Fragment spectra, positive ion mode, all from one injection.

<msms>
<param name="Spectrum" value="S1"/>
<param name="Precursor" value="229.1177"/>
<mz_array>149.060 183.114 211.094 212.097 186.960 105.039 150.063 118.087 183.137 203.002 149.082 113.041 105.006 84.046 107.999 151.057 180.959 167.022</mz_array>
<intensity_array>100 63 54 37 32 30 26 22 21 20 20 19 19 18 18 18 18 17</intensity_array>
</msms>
Mass differences fit CH2O2 to 183.114. Fragments with one fitting formula: 118.087 C5H12NO2+, 84.046 C4H6NO+. No formula scored well. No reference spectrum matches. It comes off at 67 s.

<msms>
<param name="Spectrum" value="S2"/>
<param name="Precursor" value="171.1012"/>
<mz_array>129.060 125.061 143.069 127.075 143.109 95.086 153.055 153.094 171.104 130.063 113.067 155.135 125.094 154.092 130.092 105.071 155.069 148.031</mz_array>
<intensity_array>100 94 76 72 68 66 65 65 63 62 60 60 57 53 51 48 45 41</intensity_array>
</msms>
Ion formula probably C9H15O3+. This scan alone may not settle the call. It comes off at 72 s.

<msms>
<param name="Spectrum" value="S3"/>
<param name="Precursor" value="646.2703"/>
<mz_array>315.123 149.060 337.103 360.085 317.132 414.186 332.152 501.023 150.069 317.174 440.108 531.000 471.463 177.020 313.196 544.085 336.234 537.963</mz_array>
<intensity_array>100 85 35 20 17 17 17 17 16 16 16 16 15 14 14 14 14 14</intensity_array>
<ann>"C18H19O5+" "C9H9O2+" "" "" "" "" "C18H22NO5+" "" "" "" "" "" "" "C9H5O4+" "C24H25+" "" "C23H30NO+" ""</ann>
</msms>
[2M+NH4]+ of C18H18O5; best candidate, uncertain: Diethylene glycol dibenzoate, O=C(OCCOCCOC(=O)c1ccccc1)c1ccccc1. This ion alone may not settle the call. It comes off at 78 s.

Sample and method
Sample origin: Homo sapiens
Instrument: maXis
Preparation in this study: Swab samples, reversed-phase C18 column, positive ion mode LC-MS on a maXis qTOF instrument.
Method: C18 column, positive mode, maXis
Material: skin swab, head
Study: Surferbiome Morocco
